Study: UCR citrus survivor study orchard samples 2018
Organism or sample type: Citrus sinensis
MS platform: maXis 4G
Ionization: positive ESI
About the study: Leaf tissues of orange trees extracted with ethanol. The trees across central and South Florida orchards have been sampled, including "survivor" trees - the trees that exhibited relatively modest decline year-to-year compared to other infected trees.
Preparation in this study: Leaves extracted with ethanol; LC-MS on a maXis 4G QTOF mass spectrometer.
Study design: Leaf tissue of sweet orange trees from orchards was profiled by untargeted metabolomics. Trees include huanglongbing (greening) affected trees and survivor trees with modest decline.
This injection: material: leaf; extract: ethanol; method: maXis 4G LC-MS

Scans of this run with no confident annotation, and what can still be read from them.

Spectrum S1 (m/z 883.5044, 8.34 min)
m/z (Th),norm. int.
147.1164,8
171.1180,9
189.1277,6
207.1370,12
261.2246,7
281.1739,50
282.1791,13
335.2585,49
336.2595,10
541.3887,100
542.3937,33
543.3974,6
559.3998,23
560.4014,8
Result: C46H75O16+; most likely C46H74O16 as [M+H]+. No structure assigned. (p = 0.83).
Annotated peaks: 147.1164: C11H15+ | 189.1277: C13H17O+ | 207.1370: C13H19O2+ | 281.1739: C16H25O4+ | 335.2585: C21H35O3+ | 541.3887: C34H53O5+ | 559.3998: C34H55O6+

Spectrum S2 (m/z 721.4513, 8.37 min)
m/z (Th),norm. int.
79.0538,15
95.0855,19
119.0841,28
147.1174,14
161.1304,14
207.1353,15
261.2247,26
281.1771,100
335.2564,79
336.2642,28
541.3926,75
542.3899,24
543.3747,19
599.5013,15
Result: Ion formula probably C40H65O11+. (p = 0.59).
Annotated peaks: 79.0538: C6H7+ | 95.0855: C7H11+ | 147.1174: C11H15+ | 335.2564: C21H35O3+ | 336.2642: C21H36O3+• | 541.3926: C27H57O10+ (loss of C13H8O) | 543.3747: C26H55O11+ (loss of C14H10)

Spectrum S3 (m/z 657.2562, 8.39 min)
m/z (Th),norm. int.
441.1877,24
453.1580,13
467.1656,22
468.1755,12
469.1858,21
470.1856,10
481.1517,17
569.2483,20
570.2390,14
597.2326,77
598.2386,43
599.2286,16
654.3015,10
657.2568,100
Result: Ion formula probably C35H37N4O9+. This scan alone may not settle the call. (p = 0.86).
Annotated peaks: 441.1877: C20H29N2O9+ | 467.1656: C33H23O3+ (loss of C2H14N4O6) | 468.1755: C24H26N3O7+ (loss of C11H11NO2) | 570.2390: C33H34N2O7+• | 597.2326: C33H33N4O7+ (loss of C2H4O2) | 598.2386: C33H34N4O7+• | 657.2568: precursor

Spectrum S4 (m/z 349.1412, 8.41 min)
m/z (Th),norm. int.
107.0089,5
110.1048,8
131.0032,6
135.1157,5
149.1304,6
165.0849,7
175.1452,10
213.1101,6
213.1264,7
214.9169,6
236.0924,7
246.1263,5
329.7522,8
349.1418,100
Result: Ion formula probably C20H22NaO4+.

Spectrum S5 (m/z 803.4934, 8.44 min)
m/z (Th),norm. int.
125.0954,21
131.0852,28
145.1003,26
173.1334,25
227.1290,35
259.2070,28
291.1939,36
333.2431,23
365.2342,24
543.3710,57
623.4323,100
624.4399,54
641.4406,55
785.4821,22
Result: Mass differences fit H2O to 785.4821, C6H10O5 to 641.4406, C6H12O6 to 623.4323. Small ions: 173.1334 C13H17+, 145.1003 C11H13+, 131.0852 C10H11+. No formula scored well. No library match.

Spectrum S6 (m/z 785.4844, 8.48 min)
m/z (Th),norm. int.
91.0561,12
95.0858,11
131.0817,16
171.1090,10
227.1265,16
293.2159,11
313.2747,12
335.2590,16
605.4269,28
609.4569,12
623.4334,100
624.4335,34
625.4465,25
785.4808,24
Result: Mass differences fit C6H10O5 to 623.4334. Small ions: 95.0858 C7H11+. No formula scored well. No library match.

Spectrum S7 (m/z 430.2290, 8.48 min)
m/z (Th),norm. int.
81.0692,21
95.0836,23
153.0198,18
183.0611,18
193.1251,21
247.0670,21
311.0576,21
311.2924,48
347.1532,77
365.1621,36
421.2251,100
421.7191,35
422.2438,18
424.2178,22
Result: Ion formula probably C17H36NO11+. The call may need more than this one scan. Some main peaks are unassigned, so the spectrum may be mixed.

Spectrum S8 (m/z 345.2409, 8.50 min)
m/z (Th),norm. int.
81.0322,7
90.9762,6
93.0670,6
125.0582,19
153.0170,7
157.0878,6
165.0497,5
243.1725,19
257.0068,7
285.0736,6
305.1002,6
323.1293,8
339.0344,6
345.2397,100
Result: Ion formula probably C20H34NaO3+. This scan alone may not settle the call.

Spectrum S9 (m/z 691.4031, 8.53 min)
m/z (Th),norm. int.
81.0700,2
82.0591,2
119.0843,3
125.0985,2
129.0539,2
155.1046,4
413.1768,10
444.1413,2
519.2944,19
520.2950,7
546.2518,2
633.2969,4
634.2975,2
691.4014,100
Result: Ion formula probably C36H60NaO11+. This scan alone may not settle the call. (p = 0.82).
Annotated peaks: 81.0700: C6H9+ | 129.0539: C6H9O3+ | 155.1046: C7H16NaO2+ | 413.1768: C18H30NaO9+ | 691.4014: precursor

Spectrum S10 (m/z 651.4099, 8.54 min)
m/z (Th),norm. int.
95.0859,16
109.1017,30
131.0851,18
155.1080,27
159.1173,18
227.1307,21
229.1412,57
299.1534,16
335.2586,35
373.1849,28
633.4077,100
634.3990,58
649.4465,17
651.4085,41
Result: Ion formula probably C36H59O10+.

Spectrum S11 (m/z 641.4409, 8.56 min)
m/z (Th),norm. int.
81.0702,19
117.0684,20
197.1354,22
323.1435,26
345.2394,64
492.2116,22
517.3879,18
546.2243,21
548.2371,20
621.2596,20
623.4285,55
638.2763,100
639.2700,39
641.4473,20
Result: Ion formula probably C39H61O7+. This scan alone may not settle the call. Some main peaks are unassigned, so the spectrum may be mixed.

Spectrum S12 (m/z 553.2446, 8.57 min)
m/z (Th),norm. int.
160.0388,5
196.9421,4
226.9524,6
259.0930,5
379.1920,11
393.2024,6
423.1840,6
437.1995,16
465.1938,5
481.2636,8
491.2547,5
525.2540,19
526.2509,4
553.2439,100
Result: No formula scored well. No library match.

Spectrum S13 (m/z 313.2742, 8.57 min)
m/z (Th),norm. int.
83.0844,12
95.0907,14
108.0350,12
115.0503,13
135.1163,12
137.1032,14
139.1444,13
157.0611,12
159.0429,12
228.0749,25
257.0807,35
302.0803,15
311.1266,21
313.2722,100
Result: Ion formula probably C19H37O3+. This scan alone may not settle the call.

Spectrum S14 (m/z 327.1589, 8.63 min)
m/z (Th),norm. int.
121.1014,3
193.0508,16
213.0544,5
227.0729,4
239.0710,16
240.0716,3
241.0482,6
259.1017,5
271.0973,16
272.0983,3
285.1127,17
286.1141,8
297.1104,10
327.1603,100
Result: C20H23O4+; most likely C20H22O4 as [M+H]+. No structure assigned. (p = 0.89).
Annotated peaks: 121.1014: C9H13+ | 213.0544: C13H9O3+ (loss of C7H14O) | 239.0710: C15H11O3+ (loss of C5H12O) | 241.0482: C14H9O4+ (loss of C6H14) | 271.0973: C16H15O4+ (loss of C4H8) | 285.1127: C17H17O4+ (loss of C3H6) | 297.1104: C18H17O4+ (loss of C2H6) | 327.1603: precursor
Possible structures for C20H22O4 [M+H]+ (probability): Dentatin, C=CC(C)(C)c1c2c(c(OC)c3ccc(=O)oc13)C=CC(C)(C)O2, p=0.25 | C=CCc1cc(OC)c(O)c(-c2cc(CC=C)c(O)c(OC)c2)c1, p=0.15 | C=CCc1cc(O)c(O)c(-c2cc(CC=C)cc(OC)c2OC)c1, p=0.10 | Dehydrodieugenol, C=CCc1cc(OC)c(O)c(-c2cc(CC=C)cc(OC)c2O)c1, p=0.07 | C=CCc1cc(O)c(-c2cc(OC)c(CC=C)cc2O)cc1OC, p=0.06 | none of these, p=0.37

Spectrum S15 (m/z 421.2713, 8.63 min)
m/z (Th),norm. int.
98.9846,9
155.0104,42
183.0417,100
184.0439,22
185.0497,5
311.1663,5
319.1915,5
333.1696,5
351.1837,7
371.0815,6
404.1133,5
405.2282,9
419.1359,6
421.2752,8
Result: Ion formula probably C21H42O6P+. This scan alone may not settle the call. (p = 0.78).
Annotated peaks: 98.9846: H4O4P+ | 155.0104: C3H8O5P+ | 183.0417: C5H12O5P+ | 421.2752: precursor
Possible structures for C21H41O6P [M+H]+ (probability): CCCCCCCCCCCCCCCC(=O)OC=CCOP(=O)(O)OCC, p=0.15 | CCCCCCCC=CCCCCCCCCC1OCC(COP(=O)(O)O)O1, p=0.09 | CPA(18:0/0:0), CCCCCCCCCCCCCCCCCC(=O)OCC1COP(=O)(O)O1, p=0.08 | CCCCCCCCC=CCCCCCCCC1OCC(COP(=O)(O)O)O1, p=0.05 | none of these, p=0.63

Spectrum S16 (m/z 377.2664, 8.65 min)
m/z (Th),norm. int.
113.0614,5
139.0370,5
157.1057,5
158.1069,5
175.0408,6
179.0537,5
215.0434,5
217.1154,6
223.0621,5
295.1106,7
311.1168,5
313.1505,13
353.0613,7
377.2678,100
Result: Ion formula C21H38NaO4+; adduct and structure open. This ion alone may not settle the call.

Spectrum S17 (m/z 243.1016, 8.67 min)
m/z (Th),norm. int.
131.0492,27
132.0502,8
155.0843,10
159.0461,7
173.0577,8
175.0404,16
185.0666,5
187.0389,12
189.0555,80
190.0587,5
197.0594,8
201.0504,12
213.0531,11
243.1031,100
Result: Ion formula C15H15O3+; adduct and structure open. This scan alone may not settle the call. (p = 0.97).
Annotated peaks: 131.0492: C9H7O+ (loss of C6H8O2) | 187.0389: C11H7O3+ (loss of C4H8) | 189.0555: C11H9O3+ (loss of C4H6) | 197.0594: C13H9O2+ (loss of C2H6O) | 243.1031: precursor
Possible structures (probability): Auraptenol, C=C(C)C(O)Cc1c(OC)ccc2ccc(=O)oc12 as [M+H-H2O]+, p=0.28 | Meranzin, COc1ccc2ccc(=O)oc2c1CC(O)C(C)(C)O as [M+H-2H2O]+, p=0.04 | none of these, p=0.68

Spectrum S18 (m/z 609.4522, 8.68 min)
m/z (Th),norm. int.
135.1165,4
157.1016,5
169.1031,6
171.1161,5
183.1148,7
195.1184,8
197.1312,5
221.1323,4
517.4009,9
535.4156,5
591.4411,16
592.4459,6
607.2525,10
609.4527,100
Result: Ion formula probably C39H61O5+.

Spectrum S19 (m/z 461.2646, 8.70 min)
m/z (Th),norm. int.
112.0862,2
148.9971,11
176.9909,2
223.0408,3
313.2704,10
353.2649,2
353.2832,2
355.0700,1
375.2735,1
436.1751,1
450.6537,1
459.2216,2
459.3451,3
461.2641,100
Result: Ion formula probably C21H43NaO7P+.

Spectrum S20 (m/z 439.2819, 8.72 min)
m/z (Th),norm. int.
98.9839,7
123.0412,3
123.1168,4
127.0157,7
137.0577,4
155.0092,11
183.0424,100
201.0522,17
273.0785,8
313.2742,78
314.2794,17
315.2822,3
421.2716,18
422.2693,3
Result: Tentatively CCCCCCCCCCCCCCCC(=O)OCC(O)COP(=O)(O)OCC or a related isomer (C21H43O7P, [M+H]+). (p = 0.60).
Annotated peaks: 98.9839: H4O4P+ | 123.1168: C9H15+ | 127.0157: C2H8O4P+ | 183.0424: C5H12O5P+ | 201.0522: C5H14O6P+ | 313.2742: C19H37O3+ (loss of C2H7O4P) | 421.2716: C21H42O6P+ (loss of H2O)
Possible structures for C21H43O7P [M+H]+ (probability): CCCCCCCCCCCCCCCC(=O)OCC(O)COP(=O)(O)OCC, p=0.60 | CCCCCCCCCCCCCCCC(=O)OCC(O)COP(=O)(OC)OC, p=0.09 | none of these, p=0.31

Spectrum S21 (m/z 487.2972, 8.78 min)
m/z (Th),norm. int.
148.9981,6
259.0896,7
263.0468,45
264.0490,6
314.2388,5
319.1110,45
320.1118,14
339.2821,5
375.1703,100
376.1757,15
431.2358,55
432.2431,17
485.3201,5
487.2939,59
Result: [M+H]+ of C29H43O4P; best candidate, uncertain: CC(C)(C)c1cc2c(c(C(C)(C)C)c1)OP(=O)(O)Oc1c(cc(C(C)(C)C)cc1C(C)(C)C)C2. (p = 0.54).
Annotated peaks: 263.0468: C13H12O4P+ | 319.1110: C17H20O4P+ (loss of C12H24) | 375.1703: C21H28O4P+ (loss of C8H16) | 431.2358: C25H36O4P+ (loss of C4H8) | 432.2431: C25H37O4P+• | 487.2939: precursor
Possible structures for C29H43O4P [M+H]+ (probability): CC(C)(C)c1cc2c(c(C(C)(C)C)c1)OP(=O)(O)Oc1c(cc(C(C)(C)C)cc1C(C)(C)C)C2, p=0.54 | COP1(=O)Oc2c(cc(C(C)(C)C)cc2C(C)(C)C)-c2cc(C(C)(C)C)cc(C(C)(C)C)c2O1, p=0.03 | CC(C)(C)c1cc(C(C)(C)C)c2cc1Cc1cc(c(C(C)(C)C)cc1C(C)(C)C)OP(=O)(O)O2, p=0.03 | none of these, p=0.40

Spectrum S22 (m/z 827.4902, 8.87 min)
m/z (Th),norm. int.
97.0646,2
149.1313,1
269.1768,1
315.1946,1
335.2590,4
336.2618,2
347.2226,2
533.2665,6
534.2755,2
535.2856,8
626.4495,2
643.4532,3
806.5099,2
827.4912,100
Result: Ion formula probably C45H72NaO12+. (p = 0.59).
Annotated peaks: 97.0646: C6H9O+ | 335.2590: C21H35O3+ | 347.2226: C21H31O4+ | 535.2856: C27H44NaO9+ | 626.4495: C37H63NaO6+• | 827.4912: precursor

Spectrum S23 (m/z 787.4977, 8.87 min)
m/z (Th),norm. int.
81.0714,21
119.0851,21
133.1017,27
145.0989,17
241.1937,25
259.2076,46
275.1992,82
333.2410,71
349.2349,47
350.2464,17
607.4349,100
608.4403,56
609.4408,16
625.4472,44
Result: Mass differences fit C6H10O5 to 625.4472, C6H12O6 to 607.4349. Small ions: 133.1017 C10H13+, 119.0851 C9H11+. No formula scored well. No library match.

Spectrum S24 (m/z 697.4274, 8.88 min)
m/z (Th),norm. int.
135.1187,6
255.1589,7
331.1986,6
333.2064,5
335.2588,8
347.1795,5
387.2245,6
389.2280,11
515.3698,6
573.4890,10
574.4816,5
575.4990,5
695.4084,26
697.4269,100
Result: Ion formula probably C39H62NaO9+. This scan alone may not settle the call.

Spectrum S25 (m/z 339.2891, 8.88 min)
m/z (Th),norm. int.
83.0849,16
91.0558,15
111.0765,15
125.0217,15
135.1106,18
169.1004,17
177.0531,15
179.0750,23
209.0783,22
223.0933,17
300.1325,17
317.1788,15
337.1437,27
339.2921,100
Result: Small ions: 83.0849 C6H11+. No formula scored well. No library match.

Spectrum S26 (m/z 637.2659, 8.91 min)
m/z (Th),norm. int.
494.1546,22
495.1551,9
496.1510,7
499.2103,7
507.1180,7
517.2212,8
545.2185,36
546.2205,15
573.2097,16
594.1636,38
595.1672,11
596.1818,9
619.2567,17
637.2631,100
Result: Ion formula probably C36H37N4O7+. (p = 0.82).
Annotated peaks: 496.1510: C28H22N3O6+ (loss of C8H15NO) | 507.1180: C29H19N2O7+ (loss of C7H18N2) | 545.2185: C33H29N4O4+ (loss of C3H8O3) | 573.2097: C34H29N4O5+ (loss of C2H8O2) | 619.2567: C36H35N4O6+ (loss of H2O) | 637.2631: precursor

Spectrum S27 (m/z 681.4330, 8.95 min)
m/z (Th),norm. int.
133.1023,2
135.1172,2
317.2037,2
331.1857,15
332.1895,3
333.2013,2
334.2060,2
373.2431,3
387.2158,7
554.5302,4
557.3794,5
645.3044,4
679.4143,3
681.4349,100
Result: Ion formula probably C39H62NaO8+. This scan alone may not settle the call.

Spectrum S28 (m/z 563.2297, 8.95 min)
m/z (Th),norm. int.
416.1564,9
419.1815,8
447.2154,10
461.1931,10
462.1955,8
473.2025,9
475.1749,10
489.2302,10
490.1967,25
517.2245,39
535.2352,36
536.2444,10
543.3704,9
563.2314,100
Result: Ion formula probably C33H31N4O5+. This scan alone may not settle the call. (p = 0.81).
Annotated peaks: 419.1815: C24H25N3O4+• | 461.1931: C26H27N3O5+• | 462.1955: C30H26N2O3+• | 475.1749: C29H23N4O3+ (loss of C4H8O2) | 489.2302: C31H29N4O2+ (loss of C2H2O3) | 517.2245: C32H29N4O3+ (loss of CH2O2) | 535.2352: C32H31N4O4+ (loss of CO) | 563.2314: precursor

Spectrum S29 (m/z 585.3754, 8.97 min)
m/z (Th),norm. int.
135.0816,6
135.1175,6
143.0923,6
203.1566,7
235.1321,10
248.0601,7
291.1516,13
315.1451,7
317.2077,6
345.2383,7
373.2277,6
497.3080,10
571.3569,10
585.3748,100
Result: Ion formula probably C33H54NaO7+. This scan alone may not settle the call.
